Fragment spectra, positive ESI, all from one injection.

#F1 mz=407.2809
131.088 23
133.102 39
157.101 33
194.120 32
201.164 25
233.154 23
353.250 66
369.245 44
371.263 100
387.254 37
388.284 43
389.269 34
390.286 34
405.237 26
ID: Precursor loses H2O to 389.269, 2 H2O to 371.263, 3 H2O to 353.250. Likely formula C24H38O5 ([M+H]+, ion C24H39O5+). Class: Steroids and steroid derivatives. It comes off at 4.2 min.

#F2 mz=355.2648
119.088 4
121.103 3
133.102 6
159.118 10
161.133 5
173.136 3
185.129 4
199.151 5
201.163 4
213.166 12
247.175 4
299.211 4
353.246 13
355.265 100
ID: Composition C24H35O2+; not identified further. Class: Steroids and steroid derivatives. It comes off at 4.5 min.

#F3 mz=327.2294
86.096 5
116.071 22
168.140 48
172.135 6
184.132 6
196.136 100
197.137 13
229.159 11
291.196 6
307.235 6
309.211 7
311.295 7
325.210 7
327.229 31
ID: Likely formula C17H30N2O4 ([M+H]+, ion C17H31N2O4+). A better scan would help confirm this. It comes off at 4.8 min.

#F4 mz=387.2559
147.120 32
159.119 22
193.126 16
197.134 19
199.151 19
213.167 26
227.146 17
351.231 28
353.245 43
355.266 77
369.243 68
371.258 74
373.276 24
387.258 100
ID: Precursor loses H2O to 369.243. Tentative composition C24H35O4+. It comes off at 4.7 min.

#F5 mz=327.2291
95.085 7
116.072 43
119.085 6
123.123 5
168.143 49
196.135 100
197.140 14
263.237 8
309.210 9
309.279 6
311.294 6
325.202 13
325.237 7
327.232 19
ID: Likely formula C17H30N2O4 ([M+H]+, ion C17H31N2O4+). A better scan would help confirm this. It comes off at 4.7 min.

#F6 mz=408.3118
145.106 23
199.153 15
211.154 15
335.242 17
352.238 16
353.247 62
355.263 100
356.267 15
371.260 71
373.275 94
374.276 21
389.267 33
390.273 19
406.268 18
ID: Precursor loses H2O + NH3 to 373.275. Tentative composition C24H42NO4+. It comes off at 4.6 min.

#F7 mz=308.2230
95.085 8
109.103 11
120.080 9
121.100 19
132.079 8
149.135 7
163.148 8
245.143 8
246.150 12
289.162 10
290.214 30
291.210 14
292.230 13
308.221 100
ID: Precursor loses H2O to 290.214. Tentative composition C18H30NO3+. It comes off at 4.2 min.

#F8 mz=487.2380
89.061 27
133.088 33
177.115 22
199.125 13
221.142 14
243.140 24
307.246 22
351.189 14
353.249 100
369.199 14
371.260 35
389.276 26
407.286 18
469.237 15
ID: Precursor loses SO3 to 407.286. Peaks explained: 389.276 C24H37O4+, 371.260 C21H39O3S+, 243.140 C16H19O2+, 177.115 C8H17O4+, 133.088 C6H13O3+, 89.061 C4H9O2+. Tentative composition C24H39O8S+. It comes off at 4.3 min.

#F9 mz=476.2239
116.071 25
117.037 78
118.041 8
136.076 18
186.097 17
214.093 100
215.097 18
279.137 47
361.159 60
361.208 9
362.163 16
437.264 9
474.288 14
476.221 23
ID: Fragment formulas: 214.093 C10H16NO2S+, 136.076 C8H10NO+, 117.037 C5H9OS+, 116.071 C5H10NO2+. Tentative composition C24H34N3O5S+. It comes off at 4.5 min.

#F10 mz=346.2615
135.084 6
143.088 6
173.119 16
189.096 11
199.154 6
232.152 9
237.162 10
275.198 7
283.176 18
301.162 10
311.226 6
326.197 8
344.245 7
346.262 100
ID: Precursor loses H2O + NH3 to 311.226. Tentative composition C18H36NO5+. The call may need more than this one scan. It comes off at 4.3 min.

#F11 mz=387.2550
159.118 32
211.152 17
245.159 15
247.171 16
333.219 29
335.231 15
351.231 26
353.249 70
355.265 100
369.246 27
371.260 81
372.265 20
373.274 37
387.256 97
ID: Precursor loses H2O to 369.246, 2 H2O to 351.231. Tentative composition C24H35O4+. A better scan would help confirm this. It comes off at 4.7 min.

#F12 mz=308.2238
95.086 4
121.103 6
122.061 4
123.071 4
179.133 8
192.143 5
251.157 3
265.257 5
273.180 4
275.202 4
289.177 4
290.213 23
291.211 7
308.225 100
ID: Precursor loses H2O to 290.213. Tentative composition C18H30NO3+. It comes off at 4.5 min.
Structure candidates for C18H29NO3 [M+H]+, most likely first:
  O=C(O)CC1(CN2CC3(CCCCC3)CC2=O)CCCCC1: 0.20
  1-hydroxy-12-(5-hydroxy-6-methylpyridin-2-yl)dodecan-6-one, Cc1nc(CCCCCCC(=O)CCCCCO)ccc1O: 0.05
  not listed: 0.75

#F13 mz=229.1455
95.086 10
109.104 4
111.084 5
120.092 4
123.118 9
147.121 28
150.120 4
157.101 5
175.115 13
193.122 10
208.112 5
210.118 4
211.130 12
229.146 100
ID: Precursor loses 3 H2O to 175.115. Likely formula C12H20O4 ([M+H]+, ion C12H21O4+). It comes off at 4.3 min.

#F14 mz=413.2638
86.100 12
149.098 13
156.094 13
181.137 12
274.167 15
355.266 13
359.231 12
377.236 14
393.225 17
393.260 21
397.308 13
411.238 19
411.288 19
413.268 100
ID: Precursor loses 3 H2O to 359.231. Tentative composition C24H38NaO4+. A better scan would help confirm this. It comes off at 4.7 min.

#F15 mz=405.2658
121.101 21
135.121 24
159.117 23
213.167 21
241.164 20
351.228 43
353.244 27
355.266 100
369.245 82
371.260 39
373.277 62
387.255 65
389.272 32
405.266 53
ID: Precursor loses H2O to 387.255, 2 H2O to 369.245. Composition C24H37O5+; not identified further. Possibly formed in the source. It comes off at 4.6 min.

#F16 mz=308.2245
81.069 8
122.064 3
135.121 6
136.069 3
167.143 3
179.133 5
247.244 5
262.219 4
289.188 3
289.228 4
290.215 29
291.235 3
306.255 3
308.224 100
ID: Precursor loses H2O to 290.215, CH2O2 to 262.219. Peaks explained: 290.215 C18H28NO2+, 262.219 C17H28NO+, 81.069 C6H9+. Likely formula C18H29NO3 ([M+H]+, ion C18H30NO3+). It comes off at 4.6 min.
Structure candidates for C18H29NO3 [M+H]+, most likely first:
  O=C(O)CC1(CN2CC3(CCCCC3)CC2=O)CCCCC1: 0.38
  not listed: 0.62

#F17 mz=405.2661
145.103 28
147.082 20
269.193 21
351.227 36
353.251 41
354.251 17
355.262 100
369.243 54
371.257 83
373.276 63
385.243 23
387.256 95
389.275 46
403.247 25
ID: Precursor loses H2O to 387.256, 2 H2O to 369.243. Assigned ions: 387.256 C24H35O4+, 369.243 C24H33O3+, 145.103 C11H13+. Tentative composition C24H37O5+. Possibly formed in the source. It comes off at 4.7 min.

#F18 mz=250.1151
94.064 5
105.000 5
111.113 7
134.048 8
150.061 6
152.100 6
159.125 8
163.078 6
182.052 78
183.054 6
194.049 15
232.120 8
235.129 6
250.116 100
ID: Precursor loses C5H8 to 182.052. [M+H]+ of C11H15N5S; best candidate, uncertain: N-(3-methylbut-2-enyl)-2-methylsulfanyl-7H-purin-6-amine, CSc1nc(NCC=C(C)C)c2[nH]cnc2n1. A better scan would help confirm this. It comes off at 4.6 min.
Structure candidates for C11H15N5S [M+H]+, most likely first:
  N-(3-methylbut-2-enyl)-2-methylsulfanyl-7H-purin-6-amine, CSc1nc(NCC=C(C)C)c2[nH]cnc2n1: 0.53
  not listed: 0.47

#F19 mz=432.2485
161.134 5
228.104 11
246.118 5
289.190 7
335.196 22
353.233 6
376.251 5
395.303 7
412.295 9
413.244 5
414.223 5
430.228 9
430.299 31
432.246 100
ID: Tentative composition C21H35N3NaO5+. A better scan would help confirm this. It comes off at 4.4 min.

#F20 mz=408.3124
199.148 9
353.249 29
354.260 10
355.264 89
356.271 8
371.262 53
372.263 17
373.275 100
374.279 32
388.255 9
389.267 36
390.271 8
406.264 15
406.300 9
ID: Precursor loses H2O + NH3 to 373.275. Peaks explained: 373.275 C24H37O3+, 355.264 C24H35O2+, 199.148 C15H19+. Tentative composition C24H42NO4+. It comes off at 4.6 min.
Structure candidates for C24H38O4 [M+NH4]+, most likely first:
  3a,7k-chenodeoxy-cholic-acid, CC(CCC(=O)O)C1CCC2C3C(=O)CC4CC(O)CCC4(C)C3CCC12C: 0.13
  7alpha-hydroxy-3-oxo-5beta-cholan-24-oate, CC(CCC(=O)O)C1CCC2C3C(O)CC4CC(=O)CCC4(C)C3CCC12C: 0.11
  not listed: 0.76

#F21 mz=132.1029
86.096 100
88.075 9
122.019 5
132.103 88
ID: Likely formula C6H13NO2 ([M+H]+, ion C6H14NO2+). It comes off at 4.7 min.
Structure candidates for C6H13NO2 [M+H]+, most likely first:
  Leucine, CC(C)CC(N)C(=O)O: 0.30
  Isoleucine, CCC(C)C(N)C(=O)O: 0.05
  not listed: 0.65

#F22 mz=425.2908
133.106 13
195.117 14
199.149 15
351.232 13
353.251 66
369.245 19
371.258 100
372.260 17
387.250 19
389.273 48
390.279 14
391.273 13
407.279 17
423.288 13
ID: Precursor loses H2O to 407.279, 2 H2O to 389.273, 3 H2O to 371.258. Main product ions: 407.279 C24H39O5+, 389.273 C24H37O4+, 371.258 C24H35O3+, 353.251 C24H33O2+, 199.149 C15H19+, 195.117 C15H15+. Likely formula C24H40O6 ([M+H]+, ion C24H41O6+). It comes off at 4.7 min.

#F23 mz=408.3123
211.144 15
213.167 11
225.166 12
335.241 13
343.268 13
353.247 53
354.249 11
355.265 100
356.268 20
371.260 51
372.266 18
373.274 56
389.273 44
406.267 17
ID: Precursor loses H2O + NH3 to 373.274. Composition C24H42NO4+; not identified further. It comes off at 4.6 min.

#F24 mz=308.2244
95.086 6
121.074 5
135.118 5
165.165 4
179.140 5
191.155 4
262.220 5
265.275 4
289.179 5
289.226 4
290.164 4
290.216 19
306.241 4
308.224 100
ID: Precursor loses H2O to 290.216, CH2O2 to 262.220. Peaks explained: 290.216 C18H28NO2+, 262.220 C17H28NO+, 135.118 C10H15+, 95.086 C7H11+. Likely formula C18H29NO3 ([M+H]+, ion C18H30NO3+). It comes off at 4.6 min.

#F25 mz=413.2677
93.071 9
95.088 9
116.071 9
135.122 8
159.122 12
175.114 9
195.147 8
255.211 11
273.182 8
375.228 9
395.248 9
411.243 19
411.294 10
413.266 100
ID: Tentative composition C24H38NaO4+. A better scan would help confirm this. It comes off at 4.6 min.

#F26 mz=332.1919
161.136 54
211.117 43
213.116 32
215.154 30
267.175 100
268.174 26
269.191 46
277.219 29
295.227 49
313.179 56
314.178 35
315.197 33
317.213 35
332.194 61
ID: Precursor loses CH2O2 + H2O to 268.174. It comes off at 4.3 min.

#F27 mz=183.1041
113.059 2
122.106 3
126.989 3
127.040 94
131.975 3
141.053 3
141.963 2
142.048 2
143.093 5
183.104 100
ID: Precursor loses C4H8 to 127.040. Likely formula C10H14O3 ([M+H]+, ion C10H15O3+). A better scan would help confirm this. It comes off at 4.7 min.
Structure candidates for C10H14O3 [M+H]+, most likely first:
  3-butoxy-2-methylpyran-4-one, CCCCOc1c(C)occc1=O: 0.10
  not listed: 0.90

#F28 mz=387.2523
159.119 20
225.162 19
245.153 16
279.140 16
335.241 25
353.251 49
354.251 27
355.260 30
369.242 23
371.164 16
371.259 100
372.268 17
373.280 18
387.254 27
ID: Precursor loses H2O to 369.242. Composition C24H35O4+; not identified further. A better scan would help confirm this. It comes off at 4.8 min.

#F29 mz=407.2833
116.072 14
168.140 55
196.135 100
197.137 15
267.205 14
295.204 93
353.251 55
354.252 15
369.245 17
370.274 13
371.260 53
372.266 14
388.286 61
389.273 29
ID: Precursor loses H2O to 389.273, 2 H2O to 371.260, 3 H2O to 353.251. Fragment formulas: 389.273 C24H37O4+, 371.260 C24H35O3+, 353.251 C24H33O2+. Likely formula C24H38O5 ([M+H]+, ion C24H39O5+). It comes off at 4.4 min.

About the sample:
Source: Mus musculus
Mass spectrometer: maXis
Study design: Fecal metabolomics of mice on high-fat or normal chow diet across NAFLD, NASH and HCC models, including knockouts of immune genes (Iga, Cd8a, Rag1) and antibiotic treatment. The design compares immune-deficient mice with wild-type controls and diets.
Genotype: Cd8a knockout
Time: 11 months
Material: feces
Antibiotics: none
Treatment: high-fat diet
Strain: C57Bl/6
Health: NASH, HCC, CD8KO
Extract: ethanol-water (9:1)
Method: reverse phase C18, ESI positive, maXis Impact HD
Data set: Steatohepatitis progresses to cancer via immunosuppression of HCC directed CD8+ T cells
